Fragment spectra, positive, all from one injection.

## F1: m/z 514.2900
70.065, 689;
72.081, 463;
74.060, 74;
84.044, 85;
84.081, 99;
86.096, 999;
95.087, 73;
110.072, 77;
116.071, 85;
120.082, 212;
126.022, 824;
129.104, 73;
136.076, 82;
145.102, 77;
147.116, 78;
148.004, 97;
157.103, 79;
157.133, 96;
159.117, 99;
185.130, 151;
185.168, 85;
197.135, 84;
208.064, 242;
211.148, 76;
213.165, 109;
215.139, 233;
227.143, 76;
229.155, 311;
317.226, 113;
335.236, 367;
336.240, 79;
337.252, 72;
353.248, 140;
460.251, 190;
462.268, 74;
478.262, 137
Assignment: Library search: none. No formula scored well. Fragments with one fitting formula: 159.117 C12H15+, 145.102 C11H13+, 116.071 C5H10NO2+, 95.087 C7H11+, 86.096 C5H12N+, 84.081 C5H10N+, 84.044 C4H6NO+, 74.060 C3H8NO+, 72.081 C4H10N+, 70.065 C4H8N+. Possible markers: 86.096 (leucine or isoleucine immonium), 70.065 (proline immonium). Retention 2.9 min.

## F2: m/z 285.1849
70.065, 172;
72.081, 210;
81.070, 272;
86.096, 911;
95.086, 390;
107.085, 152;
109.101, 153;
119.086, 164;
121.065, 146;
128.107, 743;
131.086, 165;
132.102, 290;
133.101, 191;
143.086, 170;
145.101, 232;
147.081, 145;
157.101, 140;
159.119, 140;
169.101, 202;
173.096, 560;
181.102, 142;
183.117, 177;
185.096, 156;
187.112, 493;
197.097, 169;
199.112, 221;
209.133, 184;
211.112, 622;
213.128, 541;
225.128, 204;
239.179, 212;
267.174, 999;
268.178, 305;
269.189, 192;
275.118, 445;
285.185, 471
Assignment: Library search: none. No formula scored well. Losses from the precursor: H2O to 267.174, CH2O2 to 239.179. Fragments with one fitting formula: 169.101 C13H13+, 145.101 C11H13+, 143.086 C11H11+, 133.101 C10H13+, 131.086 C10H11+, 119.086 C9H11+, 109.101 C8H13+, 107.085 C8H11+, 95.086 C7H11+, 86.096 C5H12N+, 81.070 C6H9+, 72.081 C4H10N+, 70.065 C4H8N+. Possible markers: 86.096 (leucine or isoleucine immonium), 70.065 (proline immonium). Retention 2.9 min.

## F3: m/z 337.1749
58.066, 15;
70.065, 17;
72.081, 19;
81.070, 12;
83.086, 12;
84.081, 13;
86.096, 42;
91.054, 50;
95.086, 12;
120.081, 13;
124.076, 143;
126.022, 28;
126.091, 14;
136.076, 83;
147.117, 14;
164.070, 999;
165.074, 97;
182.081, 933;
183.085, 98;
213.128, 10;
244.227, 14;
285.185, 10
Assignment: Ion formula probably C17H25N2O5+. Another ion of the same compound would help confirm this. Retention 2.9 min.
Peaks:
  86.096 C5H12N+
  91.054 C7H7+
  124.076 C7H10NO+
  136.076 C8H10NO+
  164.070 C9H10NO2+
  182.081 C9H12NO3+

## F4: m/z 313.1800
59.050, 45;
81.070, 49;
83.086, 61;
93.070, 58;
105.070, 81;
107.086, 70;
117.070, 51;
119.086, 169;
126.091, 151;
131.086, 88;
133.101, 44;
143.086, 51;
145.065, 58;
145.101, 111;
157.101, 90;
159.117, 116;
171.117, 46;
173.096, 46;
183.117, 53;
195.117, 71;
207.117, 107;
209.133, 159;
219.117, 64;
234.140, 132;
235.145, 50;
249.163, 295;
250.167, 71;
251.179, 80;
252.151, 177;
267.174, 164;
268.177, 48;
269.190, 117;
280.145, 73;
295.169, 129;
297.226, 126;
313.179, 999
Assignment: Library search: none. No formula scored well. Losses from the precursor: H2O to 295.169, CO2 to 269.190, CH2O2 to 267.174, CH2O2 + H2O to 249.163. Fragments with one fitting formula: 171.117 C13H15+, 159.117 C12H15+, 157.101 C12H13+, 145.101 C11H13+, 143.086 C11H11+, 133.101 C10H13+, 131.086 C10H11+, 119.086 C9H11+, 117.070 C9H9+, 107.086 C8H11+, 105.070 C8H9+, 93.070 C7H9+, 83.086 C6H11+, 81.070 C6H9+, 59.050 C3H7O+. Retention 2.9 min.

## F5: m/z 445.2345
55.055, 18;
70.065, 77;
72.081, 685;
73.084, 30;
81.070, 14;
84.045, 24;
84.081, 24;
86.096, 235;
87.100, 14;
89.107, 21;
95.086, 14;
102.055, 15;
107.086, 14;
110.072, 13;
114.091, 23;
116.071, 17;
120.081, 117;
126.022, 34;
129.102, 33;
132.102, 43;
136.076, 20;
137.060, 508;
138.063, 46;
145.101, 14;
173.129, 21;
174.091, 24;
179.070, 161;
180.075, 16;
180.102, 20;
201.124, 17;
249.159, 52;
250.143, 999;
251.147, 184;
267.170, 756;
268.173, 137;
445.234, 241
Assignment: Tentatively JBIR-94, COc1cc(CCC(=O)NCCCCNC(=O)CCc2ccc(O)c(OC)c2)ccc1O (C24H32N2O6, [M+H]+). Retention 2.9 min.
Ranked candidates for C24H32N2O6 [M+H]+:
  JBIR-94, COc1cc(CCC(=O)NCCCCNC(=O)CCc2ccc(O)c(OC)c2)ccc1O: 62%
  COc1ccc(CCC(=O)NCCCCNC(=O)CCc2ccc(OC)c(O)c2)cc1O (in silico): 3%
  other: 35%
Peaks:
  70.065 C4H8N+
  72.081 C4H10N+
  86.096 C5H12N+
  120.081 C8H10N+
  132.102 C6H14NO2+
  137.060 C8H9O2+
  179.070 C10H11O3+
  249.159 C14H21N2O2+
  250.143 C14H20NO3+
  267.170 C14H23N2O3+
  445.234 C24H33N2O6+ precursor

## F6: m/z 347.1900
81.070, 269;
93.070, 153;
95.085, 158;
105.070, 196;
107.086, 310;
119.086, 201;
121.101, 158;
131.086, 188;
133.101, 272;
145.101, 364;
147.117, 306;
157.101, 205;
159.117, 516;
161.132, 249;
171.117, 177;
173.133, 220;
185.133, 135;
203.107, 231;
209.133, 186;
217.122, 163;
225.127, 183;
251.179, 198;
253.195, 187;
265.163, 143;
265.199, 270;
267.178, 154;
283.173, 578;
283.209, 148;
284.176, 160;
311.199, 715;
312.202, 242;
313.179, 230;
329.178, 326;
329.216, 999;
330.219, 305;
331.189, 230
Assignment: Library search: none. No formula scored well. Losses from the precursor: CH2O2 + H2O to 283.173. Fragments with one fitting formula: 173.133 C13H17+, 171.117 C13H15+, 161.132 C12H17+, 159.117 C12H15+, 157.101 C12H13+, 147.117 C11H15+, 145.101 C11H13+, 133.101 C10H13+, 131.086 C10H11+, 121.101 C9H13+, 119.086 C9H11+, 107.086 C8H11+, 105.070 C8H9+, 95.085 C7H11+, 93.070 C7H9+, 81.070 C6H9+. Retention 2.9 min.

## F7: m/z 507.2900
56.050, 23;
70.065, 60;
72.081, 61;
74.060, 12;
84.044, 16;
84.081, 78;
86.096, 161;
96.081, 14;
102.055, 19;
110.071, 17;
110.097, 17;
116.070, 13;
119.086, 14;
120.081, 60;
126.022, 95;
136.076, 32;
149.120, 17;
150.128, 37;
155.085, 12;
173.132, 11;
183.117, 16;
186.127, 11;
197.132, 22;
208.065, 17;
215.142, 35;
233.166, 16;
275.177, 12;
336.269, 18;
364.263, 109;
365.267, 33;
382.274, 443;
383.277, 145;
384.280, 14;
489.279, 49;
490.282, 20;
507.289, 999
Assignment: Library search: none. Formula candidates: C23H43N2O10+ 0.27; C27H43N2O5S+ 0.19. Losses from the precursor: H2O to 489.279. Fragments with one fitting formula: 150.128 C10H16N+, 120.081 C8H10N+, 86.096 C5H12N+, 84.081 C5H10N+, 72.081 C4H10N+, 70.065 C4H8N+, 56.050 C3H6N+. Possible markers: 86.096 (leucine or isoleucine immonium), 84.081 (lysine or pipecolate immonium). Retention 2.9 min.

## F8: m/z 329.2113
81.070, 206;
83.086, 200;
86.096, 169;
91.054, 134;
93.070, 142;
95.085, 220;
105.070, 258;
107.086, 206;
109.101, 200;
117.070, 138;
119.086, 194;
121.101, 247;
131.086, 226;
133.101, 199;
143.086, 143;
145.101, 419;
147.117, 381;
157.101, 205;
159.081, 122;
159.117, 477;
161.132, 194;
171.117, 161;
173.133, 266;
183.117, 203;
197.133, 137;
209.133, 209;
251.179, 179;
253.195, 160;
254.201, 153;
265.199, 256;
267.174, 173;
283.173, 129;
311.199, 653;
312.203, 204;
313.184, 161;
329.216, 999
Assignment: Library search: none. No formula scored well. Losses from the precursor: H2O to 311.199. Fragments with one fitting formula: 173.133 C13H17+, 171.117 C13H15+, 161.132 C12H17+, 159.117 C12H15+, 157.101 C12H13+, 147.117 C11H15+, 145.101 C11H13+, 143.086 C11H11+, 133.101 C10H13+, 131.086 C10H11+, 121.101 C9H13+, 119.086 C9H11+, 117.070 C9H9+, 109.101 C8H13+, 107.086 C8H11+, 105.070 C8H9+, 95.085 C7H11+, 93.070 C7H9+, 91.054 C7H7+, 86.096 C5H12N+, 83.086 C6H11+, 81.070 C6H9+. Possible markers: 91.054 (benzyl or tropylium), 86.096 (leucine or isoleucine immonium). Retention 2.9 min.

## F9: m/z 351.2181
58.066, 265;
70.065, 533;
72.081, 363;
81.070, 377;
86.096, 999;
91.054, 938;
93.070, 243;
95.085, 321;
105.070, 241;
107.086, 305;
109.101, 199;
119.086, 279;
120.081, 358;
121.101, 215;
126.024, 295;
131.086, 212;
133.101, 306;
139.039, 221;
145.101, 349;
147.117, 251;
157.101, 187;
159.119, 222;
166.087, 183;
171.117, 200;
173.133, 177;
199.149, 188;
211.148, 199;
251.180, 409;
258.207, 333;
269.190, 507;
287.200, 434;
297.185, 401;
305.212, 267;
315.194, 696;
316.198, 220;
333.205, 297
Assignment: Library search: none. No formula scored well. Losses from the precursor: CH2O2 to 305.212, 3 H2O to 297.185. Fragments with one fitting formula: 173.133 C13H17+, 171.117 C13H15+, 157.101 C12H13+, 147.117 C11H15+, 145.101 C11H13+, 133.101 C10H13+, 131.086 C10H11+, 121.101 C9H13+, 120.081 C8H10N+, 119.086 C9H11+, 109.101 C8H13+, 107.086 C8H11+, 105.070 C8H9+, 95.085 C7H11+, 93.070 C7H9+, 91.054 C7H7+, 86.096 C5H12N+, 81.070 C6H9+, 72.081 C4H10N+, 70.065 C4H8N+, 58.066 C3H8N+. Possible markers: 120.081 (phenylalanine immonium), 91.054 (benzyl or tropylium), 86.096 (leucine or isoleucine immonium). Retention 2.9 min.

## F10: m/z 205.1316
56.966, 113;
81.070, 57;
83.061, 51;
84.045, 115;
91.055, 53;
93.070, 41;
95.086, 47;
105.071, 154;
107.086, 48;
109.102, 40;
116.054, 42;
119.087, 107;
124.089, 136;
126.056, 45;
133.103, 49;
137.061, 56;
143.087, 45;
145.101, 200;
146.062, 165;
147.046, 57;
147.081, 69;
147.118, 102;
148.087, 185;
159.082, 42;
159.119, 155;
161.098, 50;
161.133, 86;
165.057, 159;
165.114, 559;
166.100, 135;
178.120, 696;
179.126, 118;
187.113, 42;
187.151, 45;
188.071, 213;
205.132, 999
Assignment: Ion formula probably C10H18N2NaO+. A better scan would help confirm this. Retention 2.9 min.

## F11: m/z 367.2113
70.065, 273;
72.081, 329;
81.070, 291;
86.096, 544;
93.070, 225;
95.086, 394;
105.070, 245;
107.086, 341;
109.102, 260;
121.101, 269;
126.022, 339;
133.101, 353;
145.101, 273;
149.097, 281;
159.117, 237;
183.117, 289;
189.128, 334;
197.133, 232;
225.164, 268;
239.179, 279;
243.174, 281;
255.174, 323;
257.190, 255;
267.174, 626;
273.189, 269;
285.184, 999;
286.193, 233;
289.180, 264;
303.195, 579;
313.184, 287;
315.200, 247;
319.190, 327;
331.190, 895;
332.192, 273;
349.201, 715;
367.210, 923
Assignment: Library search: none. Formula candidates: C21H27N4O2+ 0.21. Losses from the precursor: H2O to 349.201, 2 H2O to 331.190, CH2O2 + H2O to 303.195. Fragments with one fitting formula: 159.117 C12H15+, 145.101 C11H13+, 133.101 C10H13+, 121.101 C9H13+, 109.102 C8H13+, 107.086 C8H11+, 105.070 C8H9+, 95.086 C7H11+, 93.070 C7H9+, 86.096 C5H12N+, 81.070 C6H9+, 72.081 C4H10N+, 70.065 C4H8N+. Possible markers: 86.096 (leucine or isoleucine immonium), 70.065 (proline immonium). Retention 2.9 min.

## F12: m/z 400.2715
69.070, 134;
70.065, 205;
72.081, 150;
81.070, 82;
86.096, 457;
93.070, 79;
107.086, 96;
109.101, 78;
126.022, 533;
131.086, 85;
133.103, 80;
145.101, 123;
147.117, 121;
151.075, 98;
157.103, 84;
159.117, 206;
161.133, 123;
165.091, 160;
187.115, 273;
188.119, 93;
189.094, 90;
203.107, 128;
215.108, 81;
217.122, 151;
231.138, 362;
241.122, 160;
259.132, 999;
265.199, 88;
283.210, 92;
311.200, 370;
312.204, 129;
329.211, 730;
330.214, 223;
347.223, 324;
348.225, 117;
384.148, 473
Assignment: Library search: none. No formula scored well. Fragments with one fitting formula: 161.133 C12H17+, 159.117 C12H15+, 147.117 C11H15+, 145.101 C11H13+, 131.086 C10H11+, 109.101 C8H13+, 107.086 C8H11+, 93.070 C7H9+, 86.096 C5H12N+, 81.070 C6H9+, 72.081 C4H10N+, 70.065 C4H8N+, 69.070 C5H9+. Possible markers: 86.096 (leucine or isoleucine immonium), 70.065 (proline immonium). Retention 2.9 min.

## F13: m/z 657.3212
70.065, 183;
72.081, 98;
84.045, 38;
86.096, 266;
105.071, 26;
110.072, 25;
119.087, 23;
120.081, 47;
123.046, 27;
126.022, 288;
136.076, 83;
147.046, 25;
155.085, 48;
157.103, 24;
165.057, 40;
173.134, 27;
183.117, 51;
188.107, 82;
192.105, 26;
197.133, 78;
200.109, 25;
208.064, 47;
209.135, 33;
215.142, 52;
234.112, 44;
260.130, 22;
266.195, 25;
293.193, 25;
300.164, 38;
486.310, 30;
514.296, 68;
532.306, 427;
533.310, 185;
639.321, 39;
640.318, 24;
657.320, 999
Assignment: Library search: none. No formula scored well. Fragments with one fitting formula: 120.081 C8H10N+, 119.087 C9H11+, 105.071 C8H9+, 86.096 C5H12N+, 84.045 C4H6NO+, 72.081 C4H10N+, 70.065 C4H8N+. Possible markers: 86.096 (leucine or isoleucine immonium), 70.065 (proline immonium). Retention 3.0 min.

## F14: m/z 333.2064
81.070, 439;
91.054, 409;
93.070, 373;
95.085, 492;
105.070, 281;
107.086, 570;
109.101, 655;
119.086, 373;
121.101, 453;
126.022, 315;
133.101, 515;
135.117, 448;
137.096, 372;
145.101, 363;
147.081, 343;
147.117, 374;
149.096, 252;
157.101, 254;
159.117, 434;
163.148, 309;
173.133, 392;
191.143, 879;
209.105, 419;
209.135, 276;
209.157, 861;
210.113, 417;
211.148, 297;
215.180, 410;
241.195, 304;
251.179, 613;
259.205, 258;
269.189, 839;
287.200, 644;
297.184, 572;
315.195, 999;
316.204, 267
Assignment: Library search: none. No formula scored well. Losses from the precursor: H2O to 315.195, 2 H2O to 297.184, CH2O2 to 287.200, CH2O2 + H2O to 269.189. Fragments with one fitting formula: 173.133 C13H17+, 163.148 C12H19+, 159.117 C12H15+, 157.101 C12H13+, 147.117 C11H15+, 145.101 C11H13+, 135.117 C10H15+, 133.101 C10H13+, 121.101 C9H13+, 119.086 C9H11+, 109.101 C8H13+, 107.086 C8H11+, 105.070 C8H9+, 95.085 C7H11+, 93.070 C7H9+, 91.054 C7H7+, 81.070 C6H9+. Possible markers: 91.054 (benzyl or tropylium). Retention 3.0 min.

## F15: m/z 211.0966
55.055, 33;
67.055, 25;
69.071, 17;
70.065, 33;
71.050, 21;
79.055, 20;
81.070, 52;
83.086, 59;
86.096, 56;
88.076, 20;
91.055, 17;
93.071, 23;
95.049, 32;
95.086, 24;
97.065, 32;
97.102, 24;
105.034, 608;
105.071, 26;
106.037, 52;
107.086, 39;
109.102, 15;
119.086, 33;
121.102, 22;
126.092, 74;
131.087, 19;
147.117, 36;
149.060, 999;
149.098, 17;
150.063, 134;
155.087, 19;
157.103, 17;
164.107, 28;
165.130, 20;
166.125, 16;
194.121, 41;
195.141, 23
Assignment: Likely 2-(2-Hydroxyethoxy)ethyl benzoate, O=C(OCCOCCO)c1ccccc1 (C11H14O4, [M+H]+). Retention 3.0 min.
Ranked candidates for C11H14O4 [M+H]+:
  2-(2-Hydroxyethoxy)ethyl benzoate, O=C(OCCOCCO)c1ccccc1: 73%
  other: 27%
Peaks:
  81.070 C6H9+
  83.086 C6H11+
  105.034 C7H5O+ benzoyl
  149.060 C9H9O2+ (*CCOC(=O)c1ccccc1)

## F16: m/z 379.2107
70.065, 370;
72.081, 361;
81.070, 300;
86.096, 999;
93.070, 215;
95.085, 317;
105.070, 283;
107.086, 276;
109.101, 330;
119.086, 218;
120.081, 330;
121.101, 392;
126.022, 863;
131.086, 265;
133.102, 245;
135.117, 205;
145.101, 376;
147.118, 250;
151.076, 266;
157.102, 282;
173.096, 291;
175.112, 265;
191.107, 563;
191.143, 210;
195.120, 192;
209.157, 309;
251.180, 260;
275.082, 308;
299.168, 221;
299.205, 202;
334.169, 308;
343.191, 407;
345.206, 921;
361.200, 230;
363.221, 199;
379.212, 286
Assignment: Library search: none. No formula scored well. Losses from the precursor: H2O to 361.200, 2 H2O to 343.191. Fragments with one fitting formula: 157.102 C12H13+, 147.118 C11H15+, 145.101 C11H13+, 135.117 C10H15+, 133.102 C10H13+, 131.086 C10H11+, 121.101 C9H13+, 120.081 C8H10N+, 119.086 C9H11+, 109.101 C8H13+, 107.086 C8H11+, 105.070 C8H9+, 95.085 C7H11+, 93.070 C7H9+, 86.096 C5H12N+, 81.070 C6H9+, 72.081 C4H10N+, 70.065 C4H8N+. Possible markers: 120.081 (phenylalanine immonium), 86.096 (leucine or isoleucine immonium), 70.065 (proline immonium). Retention 3.0 min.

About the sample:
Organism: Mus musculus
Instrument: Q Exactive
Preparation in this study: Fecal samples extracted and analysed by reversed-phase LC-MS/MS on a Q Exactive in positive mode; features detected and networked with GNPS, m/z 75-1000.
Sample: medium: high-fat diet; treatment: air (control); genotype: Ldlr knockout; material: feces; health: healthy; method: RPLC positive mode Q Exactive; time: age 14.5 weeks
Project: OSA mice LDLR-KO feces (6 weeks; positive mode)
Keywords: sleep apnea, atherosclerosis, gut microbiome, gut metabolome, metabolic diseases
